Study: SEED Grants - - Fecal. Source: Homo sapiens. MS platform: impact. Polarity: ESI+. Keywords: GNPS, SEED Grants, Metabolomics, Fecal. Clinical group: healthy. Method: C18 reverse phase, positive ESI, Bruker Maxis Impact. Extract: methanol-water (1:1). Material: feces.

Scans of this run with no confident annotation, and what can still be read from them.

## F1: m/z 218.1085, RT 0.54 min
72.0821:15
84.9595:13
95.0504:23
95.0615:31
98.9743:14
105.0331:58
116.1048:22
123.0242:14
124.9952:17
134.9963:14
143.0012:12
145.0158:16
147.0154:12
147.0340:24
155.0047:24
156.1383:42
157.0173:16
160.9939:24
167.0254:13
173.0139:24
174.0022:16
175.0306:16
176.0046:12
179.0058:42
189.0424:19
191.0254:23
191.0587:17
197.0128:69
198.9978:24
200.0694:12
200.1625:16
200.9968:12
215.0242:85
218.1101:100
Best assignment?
By mass alone: 95.0615 C5H7N2+, 72.0821 C4H10N+. No formula scored well. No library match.

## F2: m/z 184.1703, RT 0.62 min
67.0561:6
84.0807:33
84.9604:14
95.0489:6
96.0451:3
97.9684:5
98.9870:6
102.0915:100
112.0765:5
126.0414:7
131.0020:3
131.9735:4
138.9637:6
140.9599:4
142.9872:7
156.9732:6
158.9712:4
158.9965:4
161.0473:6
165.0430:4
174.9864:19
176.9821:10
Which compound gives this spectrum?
Ion C11H22NO+, likely [M+H]+ of C11H21NO; structure open. Confidence 0.85.
Peaks:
- 112.0765: C6H10NO+ loss of C5H12
- 102.0915: C5H12NO+ loss of C6H10
- 95.0489: C6H7O+ loss of C5H15N
- 84.0807: C5H10N+
- 67.0561: C5H7+

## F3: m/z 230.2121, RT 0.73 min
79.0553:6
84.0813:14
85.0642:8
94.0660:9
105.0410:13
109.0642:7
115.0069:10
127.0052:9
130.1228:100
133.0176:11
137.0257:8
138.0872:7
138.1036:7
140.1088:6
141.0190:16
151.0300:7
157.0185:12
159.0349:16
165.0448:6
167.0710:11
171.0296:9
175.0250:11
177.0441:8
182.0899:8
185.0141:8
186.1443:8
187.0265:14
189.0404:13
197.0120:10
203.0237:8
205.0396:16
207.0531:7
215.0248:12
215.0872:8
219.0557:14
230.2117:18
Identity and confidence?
Tentative composition C13H28NO2+. Some main peaks are unassigned, so the spectrum may be mixed.

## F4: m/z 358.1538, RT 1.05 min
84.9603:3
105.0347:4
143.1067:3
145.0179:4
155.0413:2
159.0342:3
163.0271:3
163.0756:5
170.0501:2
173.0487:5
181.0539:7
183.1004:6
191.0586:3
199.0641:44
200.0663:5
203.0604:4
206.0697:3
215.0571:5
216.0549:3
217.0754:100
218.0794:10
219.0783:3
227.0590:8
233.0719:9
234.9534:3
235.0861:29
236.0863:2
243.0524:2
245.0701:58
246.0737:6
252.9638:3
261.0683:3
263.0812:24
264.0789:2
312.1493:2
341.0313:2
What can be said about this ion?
Tentative formulas, best first: C20H21N3NaO2+ 0.09. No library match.

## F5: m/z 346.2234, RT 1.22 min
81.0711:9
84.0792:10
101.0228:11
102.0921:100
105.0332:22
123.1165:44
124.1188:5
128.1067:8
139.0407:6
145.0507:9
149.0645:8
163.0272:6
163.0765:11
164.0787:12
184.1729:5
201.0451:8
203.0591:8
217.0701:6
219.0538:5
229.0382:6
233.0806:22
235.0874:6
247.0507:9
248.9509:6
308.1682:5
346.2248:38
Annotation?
Ion C17H32NO6+, likely [M+H]+ of C17H31NO6; structure open. Confidence 0.86.
Peaks:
- 346.2248: precursor
- 217.0701: C9H13O6+
- 163.0765: C10H11O2+
- 145.0507: C6H9O4+
- 139.0407: C7H7O3+
- 128.1067: C7H14NO+
- 123.1165: C9H15+
- 105.0332: C7H5O+
- 102.0921: C5H12NO+
- 101.0228: C4H5O3+
- 84.0792: C5H10N+
- 81.0711: C6H9+
Possible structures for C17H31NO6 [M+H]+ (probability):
- CC1(C)CC(OC(=O)CCC(=O)OCCO)CC(C)(C)N1CCO (in silico): 0.14
- CC1(C)CC(OCCOC(=O)CCC(=O)O)CC(C)(C)N1CCO (in silico): 0.04
- other: 0.82

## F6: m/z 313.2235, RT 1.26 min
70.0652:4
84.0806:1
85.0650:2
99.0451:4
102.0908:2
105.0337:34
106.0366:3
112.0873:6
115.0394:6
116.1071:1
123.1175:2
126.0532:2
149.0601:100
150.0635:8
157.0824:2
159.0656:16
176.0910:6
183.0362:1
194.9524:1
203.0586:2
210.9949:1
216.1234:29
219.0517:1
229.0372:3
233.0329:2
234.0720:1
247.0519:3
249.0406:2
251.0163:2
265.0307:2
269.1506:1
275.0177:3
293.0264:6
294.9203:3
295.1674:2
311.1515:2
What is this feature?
Tentative formulas, best first: C15H29N4O3+ 0.18. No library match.

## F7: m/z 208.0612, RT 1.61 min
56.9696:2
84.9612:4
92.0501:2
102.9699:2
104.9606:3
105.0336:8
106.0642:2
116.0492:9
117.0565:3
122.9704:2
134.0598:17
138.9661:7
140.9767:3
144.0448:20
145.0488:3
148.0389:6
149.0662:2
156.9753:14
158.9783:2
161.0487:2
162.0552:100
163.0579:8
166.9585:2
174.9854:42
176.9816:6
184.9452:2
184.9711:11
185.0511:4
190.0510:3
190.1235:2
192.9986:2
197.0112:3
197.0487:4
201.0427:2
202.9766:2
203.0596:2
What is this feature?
Ion C10H10NO4+, likely [M+H]+ of C10H9NO4; structure open. A better scan would help confirm this. Confidence 0.93.
Peaks:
- 162.0552: C9H8NO2+ loss of CH2O2
- 148.0389: C8H6NO2+ loss of C2H4O2
- 144.0448: C9H6NO+ loss of CH2O2 + H2O
- 134.0598: C8H8NO+ loss of C2H2O3
- 116.0492: C8H6N+ loss of C2H4O4
- 105.0336: C7H5O+
Possible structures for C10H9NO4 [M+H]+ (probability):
- 2-(7-hydroxy-2-oxo-1,3-dihydroindol-3-yl)acetic acid, O=C(O)CC1C(=O)Nc2c(O)cccc21: 0.12
- 2-(6-hydroxy-2-oxo-1,3-dihydroindol-3-yl)acetic acid, O=C(O)CC1C(=O)Nc2cc(O)ccc21: 0.04
- 2-(5-hydroxy-2-oxo-1,3-dihydroindol-3-yl)acetic acid, O=C(O)CC1C(=O)Nc2ccc(O)cc21 (in silico): 0.03
- other: 0.81

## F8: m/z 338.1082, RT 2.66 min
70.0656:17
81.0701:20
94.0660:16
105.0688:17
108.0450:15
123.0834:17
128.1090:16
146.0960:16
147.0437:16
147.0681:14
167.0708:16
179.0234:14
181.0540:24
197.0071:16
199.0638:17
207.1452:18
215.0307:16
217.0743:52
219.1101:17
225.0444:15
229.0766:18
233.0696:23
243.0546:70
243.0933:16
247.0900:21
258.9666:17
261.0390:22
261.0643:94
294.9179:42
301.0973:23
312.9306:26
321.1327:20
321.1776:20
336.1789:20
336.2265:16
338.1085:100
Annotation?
By mass alone: 128.1090 C7H14NO+, 94.0660 C6H8N+, 70.0656 C4H8N+. No formula scored well. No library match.

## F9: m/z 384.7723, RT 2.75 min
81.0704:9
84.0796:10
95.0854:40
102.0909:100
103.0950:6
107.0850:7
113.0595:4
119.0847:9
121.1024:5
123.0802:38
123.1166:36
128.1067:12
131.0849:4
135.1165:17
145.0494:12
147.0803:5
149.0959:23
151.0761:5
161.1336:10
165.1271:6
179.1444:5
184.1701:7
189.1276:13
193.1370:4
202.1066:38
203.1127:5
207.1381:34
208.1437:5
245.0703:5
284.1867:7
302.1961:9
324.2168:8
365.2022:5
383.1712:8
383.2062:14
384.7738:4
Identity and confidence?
By mass alone: 121.1024 C9H13+, 84.0796 C5H10N+. No formula scored well. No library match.

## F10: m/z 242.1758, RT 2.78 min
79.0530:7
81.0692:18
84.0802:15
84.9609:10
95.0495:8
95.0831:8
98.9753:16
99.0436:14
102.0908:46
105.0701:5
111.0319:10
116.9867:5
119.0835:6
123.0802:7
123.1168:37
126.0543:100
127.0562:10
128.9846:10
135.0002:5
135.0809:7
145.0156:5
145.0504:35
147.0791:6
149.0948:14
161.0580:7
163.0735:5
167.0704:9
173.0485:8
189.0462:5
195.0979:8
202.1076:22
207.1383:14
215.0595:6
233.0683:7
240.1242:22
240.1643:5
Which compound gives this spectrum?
Mass differences fit H2O + NH3 to 207.1383. By mass alone: 84.0802 C5H10N+. Tentative formulas, best first: C13H24NO3+ 0.33. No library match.

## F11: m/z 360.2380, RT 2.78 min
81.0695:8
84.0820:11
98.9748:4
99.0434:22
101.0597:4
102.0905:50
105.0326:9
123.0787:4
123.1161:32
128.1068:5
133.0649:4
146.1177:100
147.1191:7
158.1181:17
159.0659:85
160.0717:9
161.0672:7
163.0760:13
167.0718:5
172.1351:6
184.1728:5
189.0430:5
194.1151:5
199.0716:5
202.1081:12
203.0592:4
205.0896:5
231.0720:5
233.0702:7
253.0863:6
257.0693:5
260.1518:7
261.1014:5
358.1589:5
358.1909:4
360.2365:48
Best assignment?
Tentative formulas, best first: C18H34NO6+ 0.66. Under C18H34NO6+: fragment formulas: 260.1518 C12H22NO5+, 202.1081 C9H16NO4+, 172.1351 C9H18NO2+, 167.0718 C9H11O3+, 163.0760 C10H11O2+, 159.0659 C7H11O4+, 158.1181 C8H16NO2+, 146.1177 C7H16NO2+, 133.0649 C9H9O+, 128.1068 C7H14NO+, 123.1161 C9H15+, 105.0326 C7H5O+, 102.0905 C5H12NO+, 101.0597 C5H9O2+, 99.0434 C5H7O2+, 84.0820 C5H10N+, 81.0695 C6H9+. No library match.

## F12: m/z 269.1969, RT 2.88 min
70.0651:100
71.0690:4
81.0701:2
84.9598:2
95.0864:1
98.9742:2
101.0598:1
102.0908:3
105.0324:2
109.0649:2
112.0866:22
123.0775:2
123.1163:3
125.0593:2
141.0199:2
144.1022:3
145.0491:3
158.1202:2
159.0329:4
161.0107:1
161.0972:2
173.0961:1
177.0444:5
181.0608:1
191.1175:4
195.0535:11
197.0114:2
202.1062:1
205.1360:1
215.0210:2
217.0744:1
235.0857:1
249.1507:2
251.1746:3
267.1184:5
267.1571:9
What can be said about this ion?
By mass alone: 70.0651 C4H8N+. Tentative formulas, best first: C13H25N4O2+ 0.10. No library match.

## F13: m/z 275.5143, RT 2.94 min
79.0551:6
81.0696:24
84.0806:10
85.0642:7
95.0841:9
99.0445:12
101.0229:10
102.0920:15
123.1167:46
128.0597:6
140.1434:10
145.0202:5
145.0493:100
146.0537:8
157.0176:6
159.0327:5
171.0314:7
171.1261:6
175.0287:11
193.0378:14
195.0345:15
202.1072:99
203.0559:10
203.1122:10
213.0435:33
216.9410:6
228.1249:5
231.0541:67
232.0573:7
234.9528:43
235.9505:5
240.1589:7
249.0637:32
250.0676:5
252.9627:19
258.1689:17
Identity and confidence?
Reads as inorganic or metal-containing ion. A better scan would help confirm this. Confidence 0.72.

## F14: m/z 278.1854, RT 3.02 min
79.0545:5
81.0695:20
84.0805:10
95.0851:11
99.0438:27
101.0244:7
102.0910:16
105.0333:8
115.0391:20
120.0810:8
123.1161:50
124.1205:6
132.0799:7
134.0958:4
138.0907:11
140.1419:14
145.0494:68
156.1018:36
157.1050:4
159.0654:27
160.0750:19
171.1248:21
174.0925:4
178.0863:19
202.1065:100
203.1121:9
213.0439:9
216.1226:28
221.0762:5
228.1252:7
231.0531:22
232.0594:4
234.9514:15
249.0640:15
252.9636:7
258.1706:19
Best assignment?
Tentative composition C15H24N3O2+. A better scan would help confirm this. Some main peaks are unassigned, so the spectrum may be mixed.

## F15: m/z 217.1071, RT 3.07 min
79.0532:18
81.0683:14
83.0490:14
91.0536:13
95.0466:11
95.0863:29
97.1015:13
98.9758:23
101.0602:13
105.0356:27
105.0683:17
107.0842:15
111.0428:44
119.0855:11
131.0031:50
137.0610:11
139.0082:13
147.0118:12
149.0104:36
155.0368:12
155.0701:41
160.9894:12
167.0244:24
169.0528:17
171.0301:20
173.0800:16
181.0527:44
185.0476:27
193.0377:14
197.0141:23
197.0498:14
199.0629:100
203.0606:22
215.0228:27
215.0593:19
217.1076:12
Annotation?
Tentative composition C10H17O5+. This spectrum alone may not be enough to confirm it. Some main peaks are unassigned, so the spectrum may be mixed.

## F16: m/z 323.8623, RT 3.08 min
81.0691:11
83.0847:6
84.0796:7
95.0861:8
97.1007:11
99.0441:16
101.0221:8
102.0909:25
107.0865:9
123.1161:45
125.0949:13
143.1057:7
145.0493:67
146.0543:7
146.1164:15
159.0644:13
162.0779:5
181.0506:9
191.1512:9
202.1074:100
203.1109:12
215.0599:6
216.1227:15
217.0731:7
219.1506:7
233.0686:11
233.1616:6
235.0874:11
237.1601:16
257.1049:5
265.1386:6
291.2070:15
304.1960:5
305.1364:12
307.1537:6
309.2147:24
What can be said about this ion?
By mass alone: 107.0865 C8H11+, 97.1007 C7H13+, 84.0796 C5H10N+, 83.0847 C6H11+. No formula scored well. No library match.
